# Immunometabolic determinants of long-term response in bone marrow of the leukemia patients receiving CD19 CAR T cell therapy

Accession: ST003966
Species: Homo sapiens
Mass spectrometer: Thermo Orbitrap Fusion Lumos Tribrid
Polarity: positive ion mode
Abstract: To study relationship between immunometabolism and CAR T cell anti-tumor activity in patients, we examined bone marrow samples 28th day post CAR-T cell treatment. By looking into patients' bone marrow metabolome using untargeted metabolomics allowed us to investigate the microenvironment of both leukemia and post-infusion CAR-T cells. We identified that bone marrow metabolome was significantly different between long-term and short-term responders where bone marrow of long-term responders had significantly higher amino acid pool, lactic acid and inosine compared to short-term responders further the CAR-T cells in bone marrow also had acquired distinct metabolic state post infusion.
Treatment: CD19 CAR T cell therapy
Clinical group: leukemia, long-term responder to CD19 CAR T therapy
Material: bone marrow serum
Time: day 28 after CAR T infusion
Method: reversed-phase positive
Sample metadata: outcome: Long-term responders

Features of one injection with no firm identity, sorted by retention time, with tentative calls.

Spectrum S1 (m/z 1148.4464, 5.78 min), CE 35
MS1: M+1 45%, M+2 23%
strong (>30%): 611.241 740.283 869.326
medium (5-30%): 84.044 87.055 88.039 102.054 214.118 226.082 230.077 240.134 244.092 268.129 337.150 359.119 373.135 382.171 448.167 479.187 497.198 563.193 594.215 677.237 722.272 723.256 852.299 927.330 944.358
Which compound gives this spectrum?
Small ions: 102.054 C4H8NO2+, 88.039 C3H6NO2+, 87.055 C3H7N2O+, 84.044 C4H6NO+.

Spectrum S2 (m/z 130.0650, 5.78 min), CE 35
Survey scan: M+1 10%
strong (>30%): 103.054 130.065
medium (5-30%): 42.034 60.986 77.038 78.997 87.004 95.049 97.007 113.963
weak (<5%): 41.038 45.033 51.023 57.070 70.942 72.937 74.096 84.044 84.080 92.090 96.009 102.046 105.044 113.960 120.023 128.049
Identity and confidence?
Neutral losses: HCN to 103.054. Composition C9H8N+; not identified further. Possibly formed in the source.

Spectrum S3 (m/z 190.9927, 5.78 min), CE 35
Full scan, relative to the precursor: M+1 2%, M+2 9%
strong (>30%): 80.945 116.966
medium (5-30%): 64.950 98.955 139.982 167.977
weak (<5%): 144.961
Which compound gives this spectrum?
Reads as inorganic or metal-containing ion. Confidence 0.80.

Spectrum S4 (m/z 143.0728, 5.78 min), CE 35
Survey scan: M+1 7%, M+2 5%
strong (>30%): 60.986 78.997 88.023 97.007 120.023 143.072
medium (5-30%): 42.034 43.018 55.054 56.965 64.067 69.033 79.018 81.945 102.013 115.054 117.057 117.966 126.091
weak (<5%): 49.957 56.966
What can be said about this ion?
Small ions: 115.054 C9H7+.

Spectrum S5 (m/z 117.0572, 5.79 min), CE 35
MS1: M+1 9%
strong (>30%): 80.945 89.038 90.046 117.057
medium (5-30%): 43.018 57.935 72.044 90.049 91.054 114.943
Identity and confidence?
Neutral losses: HCN to 90.046. Small ions: 89.038 C7H5+.

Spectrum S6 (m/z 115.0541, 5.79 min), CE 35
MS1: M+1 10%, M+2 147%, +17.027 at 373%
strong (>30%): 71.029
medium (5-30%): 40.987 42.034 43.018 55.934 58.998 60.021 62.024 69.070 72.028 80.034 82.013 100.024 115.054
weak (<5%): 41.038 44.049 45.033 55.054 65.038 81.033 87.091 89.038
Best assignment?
Tentative composition C9H7+. This ion alone may not settle the call. Some main peaks are unassigned, so the spectrum may be mixed.

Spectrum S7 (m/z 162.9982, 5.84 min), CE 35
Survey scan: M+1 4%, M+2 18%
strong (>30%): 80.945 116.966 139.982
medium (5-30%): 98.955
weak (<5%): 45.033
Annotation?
Reads as inorganic or metal-containing ion. Confidence 0.80.

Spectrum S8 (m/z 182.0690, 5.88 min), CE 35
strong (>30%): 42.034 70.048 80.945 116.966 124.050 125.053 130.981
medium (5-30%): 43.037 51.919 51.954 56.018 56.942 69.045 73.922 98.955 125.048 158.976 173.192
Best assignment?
Tentative composition C6H13KN3O+. This ion alone may not settle the call. Some main peaks are unassigned, so the spectrum may be mixed. The spectrum may be mixed.

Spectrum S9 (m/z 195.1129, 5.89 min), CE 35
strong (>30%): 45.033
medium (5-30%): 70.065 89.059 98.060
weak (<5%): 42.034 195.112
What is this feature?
Ion C10H15N2O2+, likely [M+H]+ of C10H14N2O2; structure open. Confidence 0.78. The spectrum may be mixed.
Candidates for C10H14N2O2 [M+H]+, with the chance of each: 0.46 O=C1C2CCCN2C(=O)C2CCCN12; 0.05 C=CCC1NC(=O)C2CCCN2C1=O; 0.49 not listed

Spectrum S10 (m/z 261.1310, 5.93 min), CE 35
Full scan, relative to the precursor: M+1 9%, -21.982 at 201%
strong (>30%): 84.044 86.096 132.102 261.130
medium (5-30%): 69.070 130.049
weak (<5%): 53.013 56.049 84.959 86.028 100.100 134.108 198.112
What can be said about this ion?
Small ions: 132.102 C6H14NO2+, 86.096 C5H12N+, 84.044 C4H6NO+, 69.070 C5H9+. Often a marker: 86.096 (leucine or isoleucine immonium), 84.044 (glutamate or glutamine fragment); isomers are possible.

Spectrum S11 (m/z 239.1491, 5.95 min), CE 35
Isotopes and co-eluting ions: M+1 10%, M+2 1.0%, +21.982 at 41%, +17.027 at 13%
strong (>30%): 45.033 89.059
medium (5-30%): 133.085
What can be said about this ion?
Assigned ions: 89.059 C4H9O2+, 45.033 C2H5O+. Likely pentaethylene glycol, OCCOCCOCCOCCOCCO or a close isomer (C10H22O6, [M+H]+). Class: Organooxygen compounds. Confidence 0.80.
Candidates for C10H22O6 [M+H]+, with the chance of each: 0.33 pentaethylene glycol, OCCOCCOCCOCCOCCO; 0.67 not listed

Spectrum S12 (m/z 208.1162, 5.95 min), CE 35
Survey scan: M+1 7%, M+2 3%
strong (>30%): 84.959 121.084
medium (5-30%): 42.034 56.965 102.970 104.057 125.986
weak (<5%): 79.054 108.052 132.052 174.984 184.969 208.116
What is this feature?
Composition C11H15N2O2+; not identified further. What was isolated is the M+1 isotope of that ion.

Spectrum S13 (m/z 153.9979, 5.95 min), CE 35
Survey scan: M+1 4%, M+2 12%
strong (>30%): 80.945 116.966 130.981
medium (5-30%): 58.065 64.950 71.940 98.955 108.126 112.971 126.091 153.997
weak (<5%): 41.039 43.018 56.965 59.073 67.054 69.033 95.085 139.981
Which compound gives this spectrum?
Reads as inorganic or metal-containing ion. Confidence 0.80.

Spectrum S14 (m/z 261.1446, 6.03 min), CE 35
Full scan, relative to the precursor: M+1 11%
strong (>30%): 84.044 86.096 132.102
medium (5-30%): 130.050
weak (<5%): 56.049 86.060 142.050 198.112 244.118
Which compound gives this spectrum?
Neutral losses: C5H7NO3 to 132.102. [M+H]+ of C11H20N2O5; a weak lead is 2-[[(4S)-4-amino-4-carboxybutanoyl]amino]hexanoic acid, CCCCC(NC(=O)CCC(N)C(=O)O)C(=O)O or something close to it. Class: Carboxylic acids and derivatives. Confidence 0.51.
Candidates for C11H20N2O5 [M+H]+, with the chance of each: 0.30 gamma-Glutamylleucine, CC(C)CC(NC(=O)CCC(N)C(=O)O)C(=O)O; 0.15 gamma-Glu-Ile, CCC(C)C(NC(=O)CCC(N)C(=O)O)C(=O)O; 0.08 2-[[(4S)-4-amino-4-carboxybutanoyl]amino]hexanoic acid, CCCCC(NC(=O)CCC(N)C(=O)O)C(=O)O; 0.47 not listed

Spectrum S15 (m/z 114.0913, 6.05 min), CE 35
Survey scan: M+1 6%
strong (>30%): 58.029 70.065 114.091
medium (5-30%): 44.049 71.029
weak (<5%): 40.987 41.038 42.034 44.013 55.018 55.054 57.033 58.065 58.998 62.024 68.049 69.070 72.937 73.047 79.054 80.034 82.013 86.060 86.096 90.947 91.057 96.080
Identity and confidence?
Neutral losses: C4H8 to 58.029. Ion C6H12NO+, likely [M+H]+ of C6H11NO; structure open. Confidence 0.80.

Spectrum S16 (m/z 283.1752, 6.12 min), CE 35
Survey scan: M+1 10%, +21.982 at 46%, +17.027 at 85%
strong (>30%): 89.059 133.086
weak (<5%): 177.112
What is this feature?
Tentatively Hexaethylene glycol, OCCOCCOCCOCCOCCOCCO (C12H26O7, [M+H]+). Class: Organooxygen compounds. Confidence 0.61.
Candidates for C12H26O7 [M+H]+, with the chance of each: 0.61 Hexaethylene glycol, OCCOCCOCCOCCOCCOCCO; 0.39 not listed

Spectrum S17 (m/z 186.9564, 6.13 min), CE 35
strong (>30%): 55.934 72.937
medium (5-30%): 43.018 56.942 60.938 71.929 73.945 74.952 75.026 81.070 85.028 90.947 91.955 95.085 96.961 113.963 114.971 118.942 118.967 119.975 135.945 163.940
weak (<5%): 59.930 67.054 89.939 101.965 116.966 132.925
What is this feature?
Reads as inorganic or metal-containing ion. Confidence 0.80.

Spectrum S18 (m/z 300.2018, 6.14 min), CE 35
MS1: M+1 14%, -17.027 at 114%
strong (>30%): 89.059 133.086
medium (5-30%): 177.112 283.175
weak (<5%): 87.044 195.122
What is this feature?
Tentatively Hexaethylene glycol, OCCOCCOCCOCCOCCOCCO (C12H26O7, [M+NH4]+). Confidence 0.52.
Candidates for C12H26O7 [M+NH4]+, with the chance of each: 0.52 Hexaethylene glycol, OCCOCCOCCOCCOCCOCCO; 0.48 not listed

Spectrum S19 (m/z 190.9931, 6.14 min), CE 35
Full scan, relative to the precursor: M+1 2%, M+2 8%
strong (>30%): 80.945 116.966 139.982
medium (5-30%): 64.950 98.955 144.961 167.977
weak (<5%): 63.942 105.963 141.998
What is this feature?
Reads as inorganic or metal-containing ion. Confidence 0.80.
